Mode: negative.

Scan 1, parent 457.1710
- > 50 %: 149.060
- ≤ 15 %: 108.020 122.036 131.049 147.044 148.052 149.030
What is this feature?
The ion is C21H29O11-.

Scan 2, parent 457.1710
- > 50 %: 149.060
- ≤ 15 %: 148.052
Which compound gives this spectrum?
The ion is C21H29O11-.

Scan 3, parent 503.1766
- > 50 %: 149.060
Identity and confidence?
The ion is C22H31O13-. This scan alone may not settle the call.

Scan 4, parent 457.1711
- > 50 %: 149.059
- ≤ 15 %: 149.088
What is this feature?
The ion is C21H29O11-. This scan alone may not settle the call.

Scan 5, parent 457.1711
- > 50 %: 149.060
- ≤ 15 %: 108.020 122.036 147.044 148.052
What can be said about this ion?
The ion is C21H29O11-.

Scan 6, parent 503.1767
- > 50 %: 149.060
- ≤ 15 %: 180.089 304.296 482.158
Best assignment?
The ion is C22H31O13-. This scan alone may not settle the call.

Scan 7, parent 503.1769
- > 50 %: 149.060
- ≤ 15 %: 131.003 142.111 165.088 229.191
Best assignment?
The ion is C22H31O13-. This scan alone may not settle the call.

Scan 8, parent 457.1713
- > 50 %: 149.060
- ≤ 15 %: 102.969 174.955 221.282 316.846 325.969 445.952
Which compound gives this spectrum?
The ion is C21H29O11-. This scan alone may not settle the call.

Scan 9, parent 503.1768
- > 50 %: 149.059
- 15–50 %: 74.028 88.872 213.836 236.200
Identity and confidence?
The ion is C22H31O13-. This scan alone may not settle the call. Some main peaks are unassigned, so the spectrum may be mixed.

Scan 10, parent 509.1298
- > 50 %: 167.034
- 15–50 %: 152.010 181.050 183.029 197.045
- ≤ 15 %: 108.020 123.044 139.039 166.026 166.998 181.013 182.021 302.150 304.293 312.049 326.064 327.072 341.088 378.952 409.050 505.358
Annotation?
The ion is C23H25O13-.

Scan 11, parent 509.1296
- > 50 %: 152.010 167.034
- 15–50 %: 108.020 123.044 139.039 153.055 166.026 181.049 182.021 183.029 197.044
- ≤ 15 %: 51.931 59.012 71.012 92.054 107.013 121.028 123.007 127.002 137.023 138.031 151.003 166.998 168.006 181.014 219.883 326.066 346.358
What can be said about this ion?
The ion is C23H25O13-.

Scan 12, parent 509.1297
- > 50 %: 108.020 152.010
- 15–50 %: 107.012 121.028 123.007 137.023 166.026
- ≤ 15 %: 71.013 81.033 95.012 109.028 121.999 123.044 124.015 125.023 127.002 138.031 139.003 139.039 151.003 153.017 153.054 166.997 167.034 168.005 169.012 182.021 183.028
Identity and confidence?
The ion is C23H25O13-.

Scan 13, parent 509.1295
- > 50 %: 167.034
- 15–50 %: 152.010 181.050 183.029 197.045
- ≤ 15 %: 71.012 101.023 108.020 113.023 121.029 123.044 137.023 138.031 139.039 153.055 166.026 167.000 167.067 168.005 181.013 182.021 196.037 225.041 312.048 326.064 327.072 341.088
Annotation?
The ion is C23H25O13-.

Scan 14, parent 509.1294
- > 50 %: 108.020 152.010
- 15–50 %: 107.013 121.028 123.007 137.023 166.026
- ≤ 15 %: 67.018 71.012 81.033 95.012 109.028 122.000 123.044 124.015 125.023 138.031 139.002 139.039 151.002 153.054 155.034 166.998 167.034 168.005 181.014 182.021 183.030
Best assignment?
The ion is C23H25O13-.

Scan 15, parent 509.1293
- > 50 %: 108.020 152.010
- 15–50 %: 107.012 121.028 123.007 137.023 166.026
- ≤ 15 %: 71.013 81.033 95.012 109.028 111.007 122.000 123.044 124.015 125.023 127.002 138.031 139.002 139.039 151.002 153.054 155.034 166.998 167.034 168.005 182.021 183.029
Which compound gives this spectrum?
The ion is C23H25O13-.

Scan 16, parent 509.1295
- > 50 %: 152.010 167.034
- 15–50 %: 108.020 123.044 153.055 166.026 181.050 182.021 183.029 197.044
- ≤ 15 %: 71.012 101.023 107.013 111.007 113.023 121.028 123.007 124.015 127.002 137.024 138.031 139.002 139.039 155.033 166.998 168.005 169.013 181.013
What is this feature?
The ion is C23H25O13-.

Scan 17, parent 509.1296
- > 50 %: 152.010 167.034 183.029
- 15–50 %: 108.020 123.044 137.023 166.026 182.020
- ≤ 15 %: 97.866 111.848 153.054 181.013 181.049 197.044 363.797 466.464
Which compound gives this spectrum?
The ion is C23H25O13-.

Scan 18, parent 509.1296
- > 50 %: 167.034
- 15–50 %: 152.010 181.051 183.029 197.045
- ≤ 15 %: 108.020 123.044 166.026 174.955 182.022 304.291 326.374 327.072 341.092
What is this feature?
The ion is C23H25O13-.

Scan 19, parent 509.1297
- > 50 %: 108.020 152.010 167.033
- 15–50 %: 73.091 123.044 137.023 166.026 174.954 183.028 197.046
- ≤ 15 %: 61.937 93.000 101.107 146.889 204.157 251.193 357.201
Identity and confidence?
The ion is C23H25O13-. Some main peaks are unassigned, so the spectrum may be mixed.
